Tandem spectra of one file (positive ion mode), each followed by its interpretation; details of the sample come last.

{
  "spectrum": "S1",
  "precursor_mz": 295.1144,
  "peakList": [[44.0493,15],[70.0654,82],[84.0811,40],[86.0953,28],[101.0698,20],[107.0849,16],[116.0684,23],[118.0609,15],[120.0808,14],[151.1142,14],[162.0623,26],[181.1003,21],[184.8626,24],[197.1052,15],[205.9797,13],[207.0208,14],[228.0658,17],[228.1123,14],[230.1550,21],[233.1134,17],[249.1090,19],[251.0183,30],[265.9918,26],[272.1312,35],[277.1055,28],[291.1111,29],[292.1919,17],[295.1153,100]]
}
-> Mass differences fit CH2O2 to 249.1090. Small ions: 107.0849 C8H11+, 84.0811 C5H10N+, 70.0654 C4H8N+, 44.0493 C2H6N+.

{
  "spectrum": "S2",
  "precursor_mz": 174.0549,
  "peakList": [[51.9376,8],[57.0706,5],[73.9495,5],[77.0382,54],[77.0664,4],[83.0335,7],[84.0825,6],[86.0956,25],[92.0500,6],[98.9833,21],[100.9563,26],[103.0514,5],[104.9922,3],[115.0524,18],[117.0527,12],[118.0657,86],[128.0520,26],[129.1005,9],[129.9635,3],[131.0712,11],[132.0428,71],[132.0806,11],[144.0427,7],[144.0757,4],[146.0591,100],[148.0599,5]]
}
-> C10H8NO2+; most likely C10H7NO2 as [M+H]+. No structure assigned.
Peaks:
  77.0382 = C6H5+ (loss of C4H3NO2)
  92.0500 = C6H6N+ (loss of C4H2O2)
  118.0657 = C8H8N+ (loss of C2O2)
  146.0591 = C9H8NO+ (loss of CO)

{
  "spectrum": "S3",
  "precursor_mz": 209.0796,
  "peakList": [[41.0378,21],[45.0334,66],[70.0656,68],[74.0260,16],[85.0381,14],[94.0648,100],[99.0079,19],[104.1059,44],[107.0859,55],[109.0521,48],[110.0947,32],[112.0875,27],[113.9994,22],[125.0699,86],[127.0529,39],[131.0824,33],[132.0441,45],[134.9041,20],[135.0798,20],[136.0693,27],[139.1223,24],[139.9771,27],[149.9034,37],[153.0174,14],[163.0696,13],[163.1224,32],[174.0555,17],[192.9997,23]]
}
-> Mass differences fit C4H8 to 153.0174, C2H2O3 to 135.0798. Small ions: 107.0859 C8H11+, 99.0079 C4H3O3+, 70.0656 C4H8N+, 45.0334 C2H5O+, 41.0378 C3H5+.

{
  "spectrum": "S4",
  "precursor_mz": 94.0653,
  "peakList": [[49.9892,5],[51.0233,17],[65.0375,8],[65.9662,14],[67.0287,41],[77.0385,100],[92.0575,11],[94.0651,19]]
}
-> Tentative composition C6H8N+. This spectrum alone may not be enough to confirm it.
Peaks:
  51.0233 = C4H3+ (loss of C2H5N)
  77.0385 = C6H5+ (loss of NH3)
  94.0651 = C6H8N+ (precursor)

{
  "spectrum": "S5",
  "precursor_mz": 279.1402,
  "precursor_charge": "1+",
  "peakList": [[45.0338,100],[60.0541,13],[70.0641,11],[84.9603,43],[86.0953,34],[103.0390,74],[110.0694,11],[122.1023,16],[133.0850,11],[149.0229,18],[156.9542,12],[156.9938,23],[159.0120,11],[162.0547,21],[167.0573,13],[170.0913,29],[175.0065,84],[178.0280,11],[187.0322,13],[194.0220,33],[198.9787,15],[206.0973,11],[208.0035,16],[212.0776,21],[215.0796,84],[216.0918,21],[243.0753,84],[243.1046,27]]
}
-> Small ions: 170.0913 C7H12N3O2+, 45.0338 C2H5O+.

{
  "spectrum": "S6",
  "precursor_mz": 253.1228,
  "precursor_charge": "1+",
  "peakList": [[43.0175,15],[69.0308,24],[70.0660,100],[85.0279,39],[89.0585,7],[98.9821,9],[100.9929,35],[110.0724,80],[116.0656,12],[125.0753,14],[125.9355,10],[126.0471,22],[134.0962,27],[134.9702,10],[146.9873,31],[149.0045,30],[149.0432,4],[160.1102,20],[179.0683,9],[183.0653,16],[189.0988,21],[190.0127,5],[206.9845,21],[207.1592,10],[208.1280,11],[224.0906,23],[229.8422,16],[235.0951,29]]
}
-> Small ions: 134.0962 C9H12N+, 43.0175 C2H3O+.

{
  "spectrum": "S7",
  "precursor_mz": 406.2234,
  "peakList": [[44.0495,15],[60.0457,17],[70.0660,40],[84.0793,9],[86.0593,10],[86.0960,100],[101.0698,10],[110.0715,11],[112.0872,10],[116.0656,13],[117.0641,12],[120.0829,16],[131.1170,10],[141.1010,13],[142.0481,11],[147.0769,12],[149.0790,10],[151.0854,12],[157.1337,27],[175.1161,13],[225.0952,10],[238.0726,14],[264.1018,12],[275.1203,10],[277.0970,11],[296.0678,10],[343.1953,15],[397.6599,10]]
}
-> Small ions: 157.1337 C8H17N2O+, 86.0960 C5H12N+, 86.0593 C4H8NO+, 44.0495 C2H6N+.

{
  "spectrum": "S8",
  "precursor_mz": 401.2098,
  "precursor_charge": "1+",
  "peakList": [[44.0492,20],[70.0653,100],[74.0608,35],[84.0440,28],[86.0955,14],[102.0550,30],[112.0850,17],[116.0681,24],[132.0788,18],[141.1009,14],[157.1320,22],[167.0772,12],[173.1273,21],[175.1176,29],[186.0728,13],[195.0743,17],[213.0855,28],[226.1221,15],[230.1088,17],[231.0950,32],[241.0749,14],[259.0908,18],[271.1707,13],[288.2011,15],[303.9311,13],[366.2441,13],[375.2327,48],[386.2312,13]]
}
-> Small ions: 102.0550 C4H8NO2+, 86.0955 C5H12N+, 84.0440 C4H6NO+, 74.0608 C3H8NO+, 70.0653 C4H8N+, 44.0492 C2H6N+.

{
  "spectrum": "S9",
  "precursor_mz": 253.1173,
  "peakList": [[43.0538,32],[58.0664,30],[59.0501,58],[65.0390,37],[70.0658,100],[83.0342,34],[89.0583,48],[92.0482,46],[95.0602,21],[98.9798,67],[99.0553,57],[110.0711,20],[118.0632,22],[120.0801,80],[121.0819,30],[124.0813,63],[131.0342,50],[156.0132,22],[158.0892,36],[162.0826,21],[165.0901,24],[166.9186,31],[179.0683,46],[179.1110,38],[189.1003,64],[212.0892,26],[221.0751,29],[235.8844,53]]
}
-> Tentative composition C12H17N2O4+.

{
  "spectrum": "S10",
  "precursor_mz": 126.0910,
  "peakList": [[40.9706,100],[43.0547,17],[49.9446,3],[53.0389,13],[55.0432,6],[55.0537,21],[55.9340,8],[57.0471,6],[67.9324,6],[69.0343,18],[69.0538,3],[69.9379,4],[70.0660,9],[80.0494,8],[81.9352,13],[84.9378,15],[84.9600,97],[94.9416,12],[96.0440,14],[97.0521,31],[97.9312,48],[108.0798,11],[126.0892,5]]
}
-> C7H12NO+; most likely C7H11NO as [M+H]+. No structure assigned. Some main peaks are unassigned, so the spectrum may be mixed.

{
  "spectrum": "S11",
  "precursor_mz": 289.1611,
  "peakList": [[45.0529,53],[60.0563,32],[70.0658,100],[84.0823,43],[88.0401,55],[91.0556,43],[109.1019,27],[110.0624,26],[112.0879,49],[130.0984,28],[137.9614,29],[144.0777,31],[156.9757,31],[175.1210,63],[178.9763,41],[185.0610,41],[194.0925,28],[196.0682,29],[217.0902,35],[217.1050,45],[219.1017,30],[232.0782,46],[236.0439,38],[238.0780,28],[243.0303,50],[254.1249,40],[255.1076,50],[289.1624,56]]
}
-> Mass differences fit H2O + NH3 to 254.1249. Small ions: 70.0658 C4H8N+.

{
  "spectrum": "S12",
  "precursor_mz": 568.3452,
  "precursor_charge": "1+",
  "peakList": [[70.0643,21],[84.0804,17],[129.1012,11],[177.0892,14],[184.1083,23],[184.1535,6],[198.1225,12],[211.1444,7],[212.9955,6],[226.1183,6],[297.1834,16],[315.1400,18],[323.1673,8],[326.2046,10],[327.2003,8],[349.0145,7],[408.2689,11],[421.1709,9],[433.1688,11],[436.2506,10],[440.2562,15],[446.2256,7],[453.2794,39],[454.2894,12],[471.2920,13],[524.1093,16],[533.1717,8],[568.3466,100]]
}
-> Small ions: 84.0804 C5H10N+, 70.0643 C4H8N+.

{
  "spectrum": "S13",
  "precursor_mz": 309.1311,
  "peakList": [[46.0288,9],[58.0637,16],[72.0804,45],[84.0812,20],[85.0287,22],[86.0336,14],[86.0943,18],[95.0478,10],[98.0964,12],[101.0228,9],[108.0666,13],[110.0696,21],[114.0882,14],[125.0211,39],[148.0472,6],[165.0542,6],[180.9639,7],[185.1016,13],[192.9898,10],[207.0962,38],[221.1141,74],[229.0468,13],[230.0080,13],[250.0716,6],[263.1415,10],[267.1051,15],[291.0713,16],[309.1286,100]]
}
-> Small ions: 101.0228 C4H5O3+, 98.0964 C6H12N+, 85.0287 C4H5O2+, 84.0812 C5H10N+, 72.0804 C4H10N+.

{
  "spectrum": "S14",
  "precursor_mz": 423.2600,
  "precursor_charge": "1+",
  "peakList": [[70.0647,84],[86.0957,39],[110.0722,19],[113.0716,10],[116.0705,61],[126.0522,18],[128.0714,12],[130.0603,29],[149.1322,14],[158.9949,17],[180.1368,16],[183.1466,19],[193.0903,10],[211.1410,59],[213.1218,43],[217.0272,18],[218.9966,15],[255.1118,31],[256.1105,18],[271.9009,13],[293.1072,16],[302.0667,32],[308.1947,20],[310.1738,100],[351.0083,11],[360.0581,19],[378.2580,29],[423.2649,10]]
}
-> Tentative composition C21H35N4O5+.

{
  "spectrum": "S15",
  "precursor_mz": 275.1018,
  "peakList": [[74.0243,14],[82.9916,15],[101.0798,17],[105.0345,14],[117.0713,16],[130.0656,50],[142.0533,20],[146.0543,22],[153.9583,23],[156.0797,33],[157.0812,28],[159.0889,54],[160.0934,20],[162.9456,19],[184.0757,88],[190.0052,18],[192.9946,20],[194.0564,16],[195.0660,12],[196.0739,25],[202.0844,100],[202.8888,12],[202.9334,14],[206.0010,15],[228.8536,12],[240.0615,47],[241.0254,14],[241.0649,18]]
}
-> Small ions: 156.0797 C11H10N+, 130.0656 C9H8N+, 74.0243 C2H4NO2+.

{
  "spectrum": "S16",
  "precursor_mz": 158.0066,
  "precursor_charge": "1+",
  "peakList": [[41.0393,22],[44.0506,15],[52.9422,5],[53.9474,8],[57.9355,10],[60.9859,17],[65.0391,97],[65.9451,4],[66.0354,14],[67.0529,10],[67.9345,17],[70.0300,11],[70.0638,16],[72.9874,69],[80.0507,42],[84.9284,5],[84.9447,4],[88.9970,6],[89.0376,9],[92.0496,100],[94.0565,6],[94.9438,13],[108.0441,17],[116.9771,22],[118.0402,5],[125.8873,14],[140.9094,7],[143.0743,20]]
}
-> Not annotated.

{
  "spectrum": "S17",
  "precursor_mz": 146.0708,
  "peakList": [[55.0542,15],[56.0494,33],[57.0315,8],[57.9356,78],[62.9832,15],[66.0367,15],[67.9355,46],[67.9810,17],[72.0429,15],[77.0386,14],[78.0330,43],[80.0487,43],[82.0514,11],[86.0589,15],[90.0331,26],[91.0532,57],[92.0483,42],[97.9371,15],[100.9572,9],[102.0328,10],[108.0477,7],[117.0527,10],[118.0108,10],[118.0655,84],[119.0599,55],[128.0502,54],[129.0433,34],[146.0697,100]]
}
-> C8H8N3+; most likely C8H7N3 as [M+H]+. No structure assigned.

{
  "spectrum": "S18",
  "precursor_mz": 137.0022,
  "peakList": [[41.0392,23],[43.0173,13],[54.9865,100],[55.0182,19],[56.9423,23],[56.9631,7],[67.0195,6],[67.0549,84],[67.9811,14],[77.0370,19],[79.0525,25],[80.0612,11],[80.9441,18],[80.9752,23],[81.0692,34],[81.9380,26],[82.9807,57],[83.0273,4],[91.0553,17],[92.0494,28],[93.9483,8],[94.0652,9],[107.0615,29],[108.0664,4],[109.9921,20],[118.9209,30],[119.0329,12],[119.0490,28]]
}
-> Mass differences fit HCN to 109.9921. Small ions: 55.0182 C3H3O+, 43.0173 C2H3O+, 41.0392 C3H5+.

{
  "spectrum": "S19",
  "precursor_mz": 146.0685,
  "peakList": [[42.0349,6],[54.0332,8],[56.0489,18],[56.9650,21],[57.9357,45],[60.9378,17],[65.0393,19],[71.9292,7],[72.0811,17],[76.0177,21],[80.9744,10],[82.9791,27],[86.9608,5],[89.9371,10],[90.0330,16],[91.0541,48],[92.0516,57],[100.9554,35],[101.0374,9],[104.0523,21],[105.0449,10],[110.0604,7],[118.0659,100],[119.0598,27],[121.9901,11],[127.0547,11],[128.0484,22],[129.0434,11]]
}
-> Small ions: 72.0811 C4H10N+, 65.0393 C5H5+, 56.0489 C3H6N+, 54.0332 C3H4N+.

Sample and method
Organism or sample type: Homo sapiens
Mass spectrometer: 6545 Q-TOF LC/MS
Project: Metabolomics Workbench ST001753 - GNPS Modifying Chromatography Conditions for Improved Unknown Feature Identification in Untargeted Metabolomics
Tags: GNPS
